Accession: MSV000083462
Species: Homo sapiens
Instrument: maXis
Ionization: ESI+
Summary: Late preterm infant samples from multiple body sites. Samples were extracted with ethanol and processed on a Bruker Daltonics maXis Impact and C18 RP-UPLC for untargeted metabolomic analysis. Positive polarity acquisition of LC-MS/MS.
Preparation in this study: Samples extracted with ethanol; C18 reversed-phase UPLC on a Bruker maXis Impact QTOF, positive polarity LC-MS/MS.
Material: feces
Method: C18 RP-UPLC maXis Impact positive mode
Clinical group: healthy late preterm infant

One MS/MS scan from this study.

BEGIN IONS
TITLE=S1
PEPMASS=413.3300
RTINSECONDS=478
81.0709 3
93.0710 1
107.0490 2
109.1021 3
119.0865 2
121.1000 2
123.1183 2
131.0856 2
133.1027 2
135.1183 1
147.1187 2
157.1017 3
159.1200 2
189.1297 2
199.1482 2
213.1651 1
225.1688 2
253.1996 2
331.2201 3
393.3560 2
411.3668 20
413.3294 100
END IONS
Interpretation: Low-mass fragments fit 157.1017 C12H13+, 131.0856 C10H11+, 109.1021 C8H13+.
